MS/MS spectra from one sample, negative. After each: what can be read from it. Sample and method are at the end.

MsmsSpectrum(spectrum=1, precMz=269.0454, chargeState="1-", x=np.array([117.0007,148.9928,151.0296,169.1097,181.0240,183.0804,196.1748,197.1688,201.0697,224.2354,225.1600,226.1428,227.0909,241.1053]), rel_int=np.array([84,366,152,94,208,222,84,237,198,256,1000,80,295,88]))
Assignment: Ion formula probably C15H9O5-. Much of the strong signal is not assigned to this ion. Observed at 3003 s. CE 35.

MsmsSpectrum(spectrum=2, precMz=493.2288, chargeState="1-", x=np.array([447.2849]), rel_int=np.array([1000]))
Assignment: Ion formula probably C22H37O12-. A better scan would help confirm this. Much of the strong signal is not assigned to this ion. Observed at 3016 s. CE 35.

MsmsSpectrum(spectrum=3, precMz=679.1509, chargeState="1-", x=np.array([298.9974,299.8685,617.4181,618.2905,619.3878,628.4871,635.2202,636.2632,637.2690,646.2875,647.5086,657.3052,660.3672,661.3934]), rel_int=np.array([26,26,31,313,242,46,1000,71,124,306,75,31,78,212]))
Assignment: Ion formula probably C30H31O18-. Much of the strong signal is not assigned to this ion. Observed at 3019 s. CE 35.

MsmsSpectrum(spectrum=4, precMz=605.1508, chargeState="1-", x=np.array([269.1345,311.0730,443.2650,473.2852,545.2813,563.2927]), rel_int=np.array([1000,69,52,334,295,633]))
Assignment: The ion is C28H29O15-. A better scan would help confirm this. Much of the strong signal is not assigned to this ion. Observed at 3019 s. CE 35.

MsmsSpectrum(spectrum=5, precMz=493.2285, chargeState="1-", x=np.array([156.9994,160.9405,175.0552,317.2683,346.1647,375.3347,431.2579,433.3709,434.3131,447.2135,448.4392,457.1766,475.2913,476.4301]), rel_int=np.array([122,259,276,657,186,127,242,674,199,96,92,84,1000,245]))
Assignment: Ion formula probably C22H37O12-. A better scan would help confirm this. Much of the strong signal is not assigned to this ion. Observed at 3028 s. CE 35.

MsmsSpectrum(spectrum=6, precMz=473.1085, chargeState="1-", x=np.array([268.0757,269.0969,270.0988,311.0872,413.2125,414.2416]), rel_int=np.array([300,1000,125,54,318,84]), ion=["","C20H13O-","","","",""])
Assignment: Likely formula C23H22O11 ([M-H]-, ion C23H21O11-). A better scan would help confirm this. Estimated probability 0.92. Observed at 3037 s. CE 35.

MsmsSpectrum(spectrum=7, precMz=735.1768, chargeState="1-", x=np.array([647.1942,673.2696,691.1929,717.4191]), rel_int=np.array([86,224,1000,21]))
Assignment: Ranked ion formulas (unconfirmed): C37H37O12P2-, score 0.28; C26H40O22P-, score 0.26. Observed at 3040 s. CE 35.

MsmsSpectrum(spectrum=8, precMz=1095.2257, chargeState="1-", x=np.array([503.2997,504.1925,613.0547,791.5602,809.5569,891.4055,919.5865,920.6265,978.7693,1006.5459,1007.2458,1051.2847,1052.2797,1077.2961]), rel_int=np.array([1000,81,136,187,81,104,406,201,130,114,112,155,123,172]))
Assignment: Ion formula probably C50H47O28-. Much of the strong signal is not assigned to this ion. Observed at 3042 s. CE 35.

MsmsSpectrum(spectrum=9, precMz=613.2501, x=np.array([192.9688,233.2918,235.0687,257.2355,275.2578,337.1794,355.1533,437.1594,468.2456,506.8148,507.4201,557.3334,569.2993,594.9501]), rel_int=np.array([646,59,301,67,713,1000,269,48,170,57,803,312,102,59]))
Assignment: Ion formula probably C29H41O14-. A better scan would help confirm this. Much of the strong signal is not assigned to this ion. Observed at 3050 s. CE 35.

MsmsSpectrum(spectrum=10, precMz=547.1084, chargeState="1-", x=np.array([241.1391,253.0646,295.0032,299.1718,503.0453]), rel_int=np.array([20,201,33,581,1000]), ion=["","","","","C22H15O14- (loss of C3H8)"])
Assignment: The ion is C25H23O14-. A better scan would help confirm this. Estimated probability 0.94. Observed at 3071 s. CE 35.
Possible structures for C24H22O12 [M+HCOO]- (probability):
  Malonyldaidzin, O=C(O)CC(=O)OCC1OC(Oc2ccc3c(=O)c(-c4ccc(O)cc4)coc3c2)C(O)C(O)C1O 30%
  something else 70%

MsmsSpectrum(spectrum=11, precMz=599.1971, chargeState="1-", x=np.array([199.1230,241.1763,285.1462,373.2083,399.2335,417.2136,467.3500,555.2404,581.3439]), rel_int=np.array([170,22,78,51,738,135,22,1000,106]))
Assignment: Ion formula probably C27H35O15-. A better scan would help confirm this. Much of the strong signal is not assigned to this ion. Observed at 3072 s. CE 35.

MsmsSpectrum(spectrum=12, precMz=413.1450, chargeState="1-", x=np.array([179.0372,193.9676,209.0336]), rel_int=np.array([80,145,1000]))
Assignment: Ion formula probably C19H25O10-. A better scan would help confirm this. Much of the strong signal is not assigned to this ion. Observed at 3074 s. CE 35.

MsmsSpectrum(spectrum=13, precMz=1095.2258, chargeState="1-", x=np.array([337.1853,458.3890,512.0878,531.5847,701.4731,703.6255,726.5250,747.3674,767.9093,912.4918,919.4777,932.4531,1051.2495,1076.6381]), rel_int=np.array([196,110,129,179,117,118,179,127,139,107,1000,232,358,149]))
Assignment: Ion formula probably C50H47O28-. Much of the strong signal is not assigned to this ion. Observed at 3078 s. CE 35.

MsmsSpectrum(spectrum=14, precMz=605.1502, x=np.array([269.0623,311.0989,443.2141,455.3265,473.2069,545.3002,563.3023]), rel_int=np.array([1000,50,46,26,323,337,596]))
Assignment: The ion is C28H29O15-. A better scan would help confirm this. Much of the strong signal is not assigned to this ion. Observed at 3078 s. CE 35.

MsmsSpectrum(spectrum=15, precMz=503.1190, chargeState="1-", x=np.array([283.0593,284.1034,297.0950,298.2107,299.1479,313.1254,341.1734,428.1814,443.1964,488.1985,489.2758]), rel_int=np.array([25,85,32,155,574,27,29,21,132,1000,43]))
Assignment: The ion is C24H23O12-. A better scan would help confirm this. Much of the strong signal is not assigned to this ion. Observed at 3081 s. CE 35.

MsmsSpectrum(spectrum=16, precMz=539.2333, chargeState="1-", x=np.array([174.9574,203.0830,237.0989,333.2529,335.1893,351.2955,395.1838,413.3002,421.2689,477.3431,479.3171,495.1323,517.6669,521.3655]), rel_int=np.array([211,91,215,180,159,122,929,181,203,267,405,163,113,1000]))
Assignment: Ion formula probably C23H39O14-. This ion alone may not settle the call. Much of the strong signal is not assigned to this ion. Observed at 3082 s. CE 35.

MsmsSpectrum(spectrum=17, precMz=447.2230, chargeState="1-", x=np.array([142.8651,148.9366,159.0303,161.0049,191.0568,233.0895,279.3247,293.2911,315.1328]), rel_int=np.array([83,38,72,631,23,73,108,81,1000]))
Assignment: Ion formula probably C21H35O10-. This ion alone may not settle the call. Observed at 3083 s. CE 35.

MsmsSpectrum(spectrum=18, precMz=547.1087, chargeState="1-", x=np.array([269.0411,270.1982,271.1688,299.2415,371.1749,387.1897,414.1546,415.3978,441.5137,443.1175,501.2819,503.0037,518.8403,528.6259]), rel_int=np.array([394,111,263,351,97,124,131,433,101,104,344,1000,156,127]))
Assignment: Ion formula probably C25H23O14-. A better scan would help confirm this. Much of the strong signal is not assigned to this ion. Observed at 3108 s. CE 35.

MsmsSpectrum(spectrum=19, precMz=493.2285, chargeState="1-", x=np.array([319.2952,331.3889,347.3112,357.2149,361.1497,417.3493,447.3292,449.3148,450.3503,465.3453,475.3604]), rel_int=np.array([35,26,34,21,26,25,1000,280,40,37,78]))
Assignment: Ion formula probably C22H37O12-. This ion alone may not settle the call. Much of the strong signal is not assigned to this ion. Observed at 3115 s. CE 35.

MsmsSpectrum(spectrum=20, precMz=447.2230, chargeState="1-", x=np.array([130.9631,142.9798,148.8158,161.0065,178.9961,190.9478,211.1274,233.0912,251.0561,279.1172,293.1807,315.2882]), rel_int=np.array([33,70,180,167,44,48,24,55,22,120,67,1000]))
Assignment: The ion is C21H35O10-. A better scan would help confirm this. Much of the strong signal is not assigned to this ion. Observed at 3120 s. CE 35.

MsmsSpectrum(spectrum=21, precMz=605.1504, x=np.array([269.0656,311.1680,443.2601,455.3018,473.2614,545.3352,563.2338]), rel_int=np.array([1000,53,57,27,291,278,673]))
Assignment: The ion is C28H29O15-. A better scan would help confirm this. Much of the strong signal is not assigned to this ion. Observed at 3134 s. CE 35.

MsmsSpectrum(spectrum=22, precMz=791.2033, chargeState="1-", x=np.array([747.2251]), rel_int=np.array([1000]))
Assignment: Ion formula probably C36H39O20-. A better scan would help confirm this. Observed at 3146 s. CE 35.

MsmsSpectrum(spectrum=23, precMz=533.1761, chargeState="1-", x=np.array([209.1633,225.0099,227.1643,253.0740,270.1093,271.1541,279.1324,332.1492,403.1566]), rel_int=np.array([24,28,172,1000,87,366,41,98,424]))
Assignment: Ranked ion formulas (unconfirmed): C17H33N4O13S-, score 0.10. Observed at 3152 s. CE 35.

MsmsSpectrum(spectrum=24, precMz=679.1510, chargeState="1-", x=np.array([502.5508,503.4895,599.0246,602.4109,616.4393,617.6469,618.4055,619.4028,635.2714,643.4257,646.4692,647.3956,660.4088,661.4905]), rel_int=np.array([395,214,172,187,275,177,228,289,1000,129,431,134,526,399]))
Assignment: Ion formula probably C30H31O18-. Much of the strong signal is not assigned to this ion. Observed at 3166 s. CE 35.

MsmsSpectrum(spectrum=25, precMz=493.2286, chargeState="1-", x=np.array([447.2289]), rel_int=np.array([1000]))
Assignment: Ion formula probably C22H37O12-. Observed at 3168 s. CE 35.

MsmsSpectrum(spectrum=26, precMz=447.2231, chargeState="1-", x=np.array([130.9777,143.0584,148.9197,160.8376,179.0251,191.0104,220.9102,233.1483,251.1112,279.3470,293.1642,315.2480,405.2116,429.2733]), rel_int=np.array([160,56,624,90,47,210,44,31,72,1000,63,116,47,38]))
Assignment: The ion is C21H35O10-. A better scan would help confirm this. Much of the strong signal is not assigned to this ion. Observed at 3172 s. CE 35.

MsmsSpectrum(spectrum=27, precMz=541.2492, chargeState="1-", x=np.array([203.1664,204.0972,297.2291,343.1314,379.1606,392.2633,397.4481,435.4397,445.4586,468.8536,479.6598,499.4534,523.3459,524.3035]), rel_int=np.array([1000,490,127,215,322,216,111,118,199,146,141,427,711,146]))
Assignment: Ion formula probably C23H41O14-. Much of the strong signal is not assigned to this ion. Observed at 3193 s. CE 35.

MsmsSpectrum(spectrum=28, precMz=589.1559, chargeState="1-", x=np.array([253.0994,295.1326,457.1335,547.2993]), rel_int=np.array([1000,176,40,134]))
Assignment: Ion formula probably C28H29O14-. A better scan would help confirm this. Much of the strong signal is not assigned to this ion. Observed at 3198 s. CE 35.

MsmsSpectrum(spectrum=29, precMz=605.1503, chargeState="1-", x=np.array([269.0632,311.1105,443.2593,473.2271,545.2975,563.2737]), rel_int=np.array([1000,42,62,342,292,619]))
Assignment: Ion formula probably C28H29O15-. A better scan would help confirm this. Much of the strong signal is not assigned to this ion. Observed at 3209 s. CE 35.

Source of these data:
Listed for the study as a whole: Petroselinum crispum, blank sample
Acquired on: LTQ-FT (Thermo Fisher Scientific)
This injection: treatment: cultivation shelf grown, 34S labeled; tissue: shoot; organism: Petroselinum crispum; cultivar: Paramount
Study: LC-MS analysis of parsley
